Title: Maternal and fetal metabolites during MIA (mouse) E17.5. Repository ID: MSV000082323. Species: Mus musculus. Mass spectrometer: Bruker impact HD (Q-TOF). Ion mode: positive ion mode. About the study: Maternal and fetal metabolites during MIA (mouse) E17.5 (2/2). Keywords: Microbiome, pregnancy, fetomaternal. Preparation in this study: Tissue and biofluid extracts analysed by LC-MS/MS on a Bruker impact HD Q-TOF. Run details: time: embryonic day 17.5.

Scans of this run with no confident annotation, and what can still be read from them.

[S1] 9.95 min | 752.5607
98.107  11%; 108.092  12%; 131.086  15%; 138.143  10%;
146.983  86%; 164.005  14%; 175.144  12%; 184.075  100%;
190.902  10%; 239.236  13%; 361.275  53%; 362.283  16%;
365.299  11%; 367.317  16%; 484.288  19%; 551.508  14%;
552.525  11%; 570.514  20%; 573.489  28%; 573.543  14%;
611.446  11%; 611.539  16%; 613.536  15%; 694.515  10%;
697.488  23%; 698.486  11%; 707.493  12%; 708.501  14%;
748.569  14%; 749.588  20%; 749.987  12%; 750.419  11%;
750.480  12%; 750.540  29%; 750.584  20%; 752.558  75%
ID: Best ion formula, uncertain: C43H79NO7P+.

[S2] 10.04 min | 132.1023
86.097  100% C5H12N+ loss of CH2O2; 90.052  7%; 97.010  8%; 106.013  9%;
111.021  6%; 120.027  5%; 121.967  8%
ID: C6H14NO2+; most likely C6H13NO2 as [M+H]+. No structure assigned. Class: Carboxylic acids and derivatives. A better scan would help confirm this.
Structure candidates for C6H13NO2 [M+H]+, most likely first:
- Leucine, CC(C)CC(N)C(=O)O (0.38)
- Isoleucine, CCC(C)C(N)C(=O)O (0.08)
- none of these (0.54)

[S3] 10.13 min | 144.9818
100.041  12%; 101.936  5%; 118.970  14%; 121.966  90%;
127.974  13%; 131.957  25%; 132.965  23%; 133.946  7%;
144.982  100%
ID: Likely inorganic or metal-containing ion.

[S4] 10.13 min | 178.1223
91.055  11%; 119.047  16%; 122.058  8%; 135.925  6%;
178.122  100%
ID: Best ion formula, uncertain: C11H16NO+.

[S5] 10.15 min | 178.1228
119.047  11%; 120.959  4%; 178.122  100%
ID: Composition C11H16NO+; not identified further. A better scan would help confirm this.

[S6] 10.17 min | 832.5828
119.083  3%; 125.001  2%; 135.115  2%; 146.982  7%;
159.117  3%; 184.074  100% C5H15NO4P+; 185.073  7%; 252.264  4%;
264.270  17%; 265.271  5%; 267.275  2%; 268.001  2%;
282.279  3%; 341.299  4%; 354.311  5%; 421.278  3%;
479.324  2%; 489.218  2%; 618.620  2%; 630.625  6%;
631.637  2%; 632.623  3%; 648.635  6%; 649.519  8% C43H69O4+;
649.635  4%; 650.519  5%; 650.631  2%; 651.536  63% C43H71O4+;
652.538  18%; 653.536  3%; 773.508  6% C45H74O8P+ loss of C3H9N; 774.498  2%;
810.678  10%; 811.689  11%; 812.692  6%; 832.588  15% C48H83NO8P+ (precursor)
ID: A weak lead: PC 40:7, C48H82NO8P, [M+H]+.

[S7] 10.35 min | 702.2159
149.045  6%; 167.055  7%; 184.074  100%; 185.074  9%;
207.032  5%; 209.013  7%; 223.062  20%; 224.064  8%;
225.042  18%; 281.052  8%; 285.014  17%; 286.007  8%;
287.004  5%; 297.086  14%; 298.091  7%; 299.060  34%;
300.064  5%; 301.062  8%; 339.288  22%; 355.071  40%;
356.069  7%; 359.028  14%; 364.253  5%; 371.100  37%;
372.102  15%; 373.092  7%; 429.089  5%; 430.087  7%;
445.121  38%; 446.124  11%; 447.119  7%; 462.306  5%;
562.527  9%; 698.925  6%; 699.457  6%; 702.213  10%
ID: Likely siloxane background ion. A better scan would help confirm this.

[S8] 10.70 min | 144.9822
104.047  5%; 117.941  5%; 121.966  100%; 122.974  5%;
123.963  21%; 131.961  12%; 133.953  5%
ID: Likely inorganic or metal-containing ion.

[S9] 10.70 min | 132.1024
86.097  100% C5H12N+ loss of CH2O2; 88.005  9%; 88.995  11%; 89.045  7%;
97.009  9%; 110.019  15%; 132.101  75% C6H14NO2+ (precursor)
ID: C6H14NO2+; most likely C6H13NO2 as [M+H]+. No structure assigned. Class: Carboxylic acids and derivatives. A better scan would help confirm this.
Structure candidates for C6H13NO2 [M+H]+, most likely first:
- Leucine, CC(C)CC(N)C(=O)O (0.47)
- Isoleucine, CCC(C)C(N)C(=O)O (0.06)
- none of these (0.47)

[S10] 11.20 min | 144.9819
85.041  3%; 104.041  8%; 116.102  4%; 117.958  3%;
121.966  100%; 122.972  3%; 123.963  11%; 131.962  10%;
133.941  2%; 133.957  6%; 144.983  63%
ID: Likely inorganic or metal-containing ion.

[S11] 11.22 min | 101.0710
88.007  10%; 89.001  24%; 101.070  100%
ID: Best ion formula, uncertain: C4H9N2O+.

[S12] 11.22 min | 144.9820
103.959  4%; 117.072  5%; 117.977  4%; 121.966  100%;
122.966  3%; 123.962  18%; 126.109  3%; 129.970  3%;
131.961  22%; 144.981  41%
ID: Likely inorganic or metal-containing ion.

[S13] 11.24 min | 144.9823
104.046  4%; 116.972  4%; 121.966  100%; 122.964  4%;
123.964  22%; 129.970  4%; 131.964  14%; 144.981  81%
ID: Likely inorganic or metal-containing ion.

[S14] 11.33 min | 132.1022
86.097  42% C5H12N+ loss of CH2O2; 90.055  6% C3H8NO2+ loss of C3H6; 111.023  23%; 112.096  7%;
115.961  5%; 121.966  4%; 132.103  100% C6H14NO2+ (precursor)
ID: C6H14NO2+; most likely C6H13NO2 as [M+H]+. No structure assigned. A better scan would help confirm this.
Structure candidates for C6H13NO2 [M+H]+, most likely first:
- Leucine, CC(C)CC(N)C(=O)O (0.16)
- Isoleucine, CCC(C)C(N)C(=O)O (0.03)
- none of these (0.81)

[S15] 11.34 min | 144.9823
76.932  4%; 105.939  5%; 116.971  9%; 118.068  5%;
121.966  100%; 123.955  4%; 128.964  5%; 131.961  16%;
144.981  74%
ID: Likely inorganic or metal-containing ion.

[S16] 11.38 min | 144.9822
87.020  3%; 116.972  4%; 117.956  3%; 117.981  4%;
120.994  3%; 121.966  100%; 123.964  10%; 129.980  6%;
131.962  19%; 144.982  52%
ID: Likely inorganic or metal-containing ion.
